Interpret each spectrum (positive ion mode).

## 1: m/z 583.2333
# Intense, 20-100%
167.0716 [C9H11O3+], 219.1001 [C13H15O3+], 249.1144 [C14H17O4+]
# Moderate, 5-20%
97.0317, 99.0446 [C5H7O2+], 117.0726, 159.0764, 170.0707, 173.1059, 178.0616, 187.0777, 233.1238, 234.1188, 246.1031, 250.1151, 317.1517 [C22H21O2+], 321.1118, 334.0954, 341.1195 [C16H21O8+], 369.1258, 375.1389, 402.1534
Interpretation: [M+H]+ of C28H38O13; a weak lead is Lyoniresinol 9'-glucoside, COc1cc(C2c3c(cc(OC)c(O)c3OC)CC(CO)C2COC2OC(CO)C(O)C(O)C2O)cc(OC)c1O or something close to it. Estimated probability 0.57. RT = 125 s

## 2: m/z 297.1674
# Intense, 20-100%
91.0554 [C7H7+], 103.0537 [C8H7+], 105.0701 [C8H9+], 117.0703 [C9H9+], 119.0850 [C9H11+], 128.0607, 129.0708 [C10H9+], 131.0857 [C10H11+], 141.0703 [C11H9+], 142.0764, 143.0853 [C11H11+], 153.0715 [C12H9+], 154.0752, 155.0831, 157.1017 [C12H13+], 167.0870 [C13H11+], 168.0936, 169.0990, 173.0953, 183.1171 [C14H15+], 193.0826, 229.1223 [C15H17O2+ (loss of CH8O3)]
Interpretation: Likely formula C16H24O5 ([M+H]+, ion C16H25O5+). Estimated probability 0.87. RT = 127 s.
Ranked candidates for C16H24O5 [M+H]+: 0.10 C=CC1(C)CC(O)C(C(=C)C(=O)OC)C(O)C1C(=C)CO; 0.90 something else

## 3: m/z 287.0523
# Intense, 20-100%
230.0580, 244.0363, 259.0595 [C14H11O5+ (loss of CO)], 287.0566 [precursor]
# Moderate, 5-20%
173.0263, 175.0392 [C10H7O3+], 189.0547 [C11H9O3+ (loss of C4H2O3)], 193.0507, 201.0563 [C12H9O3+ (loss of C3H2O3)], 203.0333 [C11H7O4+ (loss of C4H4O2)], 213.0522 [C13H9O3+ (loss of C2H2O3)], 214.0627, 216.0425, 229.0519 [C13H9O4+ (loss of C2H2O2)], 231.0638 [C13H11O4+ (loss of C2O2)], 258.0503, 260.0631
# Faint, 0-5%
107.0119, 171.0460 [C11H7O2+], 227.0355 [C13H7O4+ (loss of C2H4O2)]
Interpretation: Best ion formula, uncertain: C15H11O6+. Estimated probability 0.90. RT = 153 s

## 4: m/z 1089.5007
# Intense, 20-100%
85.0271 [C4H5O2+], 129.0547 [C6H9O3+], 187.1469 [C14H19+], 457.3312 [C29H45O4+]
# Moderate, 5-20%
111.0489, 147.0680, 189.1559, 201.1694, 203.1807 [C15H23+], 205.0210 [C3H9O10+], 225.0742 [C11H13O5+], 231.0871 [C10H15O6+], 243.0861 [C11H15O6+], 247.1690 [C16H23O2+], 279.1060 [C11H19O8+], 309.0829 [C11H17O10+], 393.3111 [C28H41O+], 411.3226 [C28H43O2+], 421.3163 [C22H45O7+], 439.3203 [C29H43O3+], 458.3364, 567.3638
Interpretation: [M+H]+ of C52H80O24; probably 3-GluA-28-Xyl(1-4)Rha(1-2)Ara Medicagenic acid (NMR), CC1OC(OC2C(OC(=O)C34CCC(C)(C)CC3C3=CCC5C6(C)CC(O)C(OC7OC(C(=O)O)C(O)C(O)C7O)C(C)(C(=O)O)C6CCC5(C)C3(C)CC4)OCC(O)C2O)C(O)C(O)C1OC1OCC(O)C(O)C1O or a near isomer. Likely class: Prenol lipids. Estimated probability 0.78. RT = 165 s.
Ranked candidates for C52H80O24 [M+H]+: 0.78 3-GluA-28-Xyl(1-4)Rha(1-2)Ara Medicagenic acid (NMR), CC1OC(OC2C(OC(=O)C34CCC(C)(C)CC3C3=CCC5C6(C)CC(O)C(OC7OC(C(=O)O)C(O)C(O)C7O)C(C)(C(=O)O)C6CCC5(C)C3(C)CC4)OCC(O)C2O)C(O)C(O)C1OC1OCC(O)C(O)C1O; 0.04 CC1OC(OC2C(OC(=O)C34CCC(C)(C)CC3C3=CCC5C6(C)CC(O)C(OC7OC(C(=O)O)C(O)C(O)C7O)C(C)(C(=O)O)C6CCC5(C)C3(C)CC4)OC(CO)C2O)C(O)C(O)C1OC1OC(CO)C(O)C1O; 0.18 something else

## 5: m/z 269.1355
# Intense, 20-100%
203.0692 [C12H11O3+ (loss of C2H10O2)], 218.0921, 233.1170 [C14H17O3+ (loss of 2 H2O)], 251.1258 [C14H19O4+ (loss of H2O)]
# Moderate, 5-20%
93.0350 [C6H5O+], 115.0538 [C9H7+], 117.0697 [C9H9+], 133.0671, 135.0788 [C9H11O+], 144.0577, 148.0860, 151.0747 [C9H11O2+], 163.0729, 173.0592 [C11H9O2+ (loss of C3H12O3)], 173.1286, 176.0859, 179.0588, 191.1414 [C13H19O+ (loss of CH2O4)], 193.0485, 204.0780, 205.1261, 252.1312
Interpretation: Best ion formula, uncertain: C14H21O5+. Estimated probability 0.55. RT = 197 s.
Ranked candidates for C14H20O5 [M+H]+: 0.23 CCCC(=O)c1c(OC)cc(OC)c(CCO)c1O; 0.77 something else

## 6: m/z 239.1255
# Intense, 20-100%
151.0759 [C9H11O2+ (loss of C4H8O2)], 167.0703 [C9H11O3+ (loss of C4H8O)], 177.0514, 191.0721 [C11H11O3+ (loss of C2H8O)], 192.0778, 193.0850 [C11H13O3+ (loss of C2H6O)], 206.0957, 221.1175 [C13H17O3+ (loss of H2O)], 239.1279 [precursor]
# Moderate, 5-20%
95.0863 [C7H11+], 107.0545, 119.0937, 123.0464, 133.0671, 149.0596 [C9H9O2+ (loss of C4H10O2)], 161.0983, 163.0376, 165.0535 [C9H9O3+ (loss of C4H10O)], 165.0921 [C10H13O2+ (loss of C3H6O2)], 176.0476, 179.1091, 202.8629
Interpretation: Best ion formula, uncertain: C13H19O4+. Estimated probability 0.88. RT = 218 s

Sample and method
Instrument: Maxis II HD Bruker q-TOF
Run type: standard
Material: 1-(3-ethyl-2,4-dihydroxy-6-methoxyphenyl)butan-1-one
Data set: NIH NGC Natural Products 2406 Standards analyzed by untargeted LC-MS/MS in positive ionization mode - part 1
Keywords: Natural Products, NIH, Standards, Spectral libraries, Pure compounds
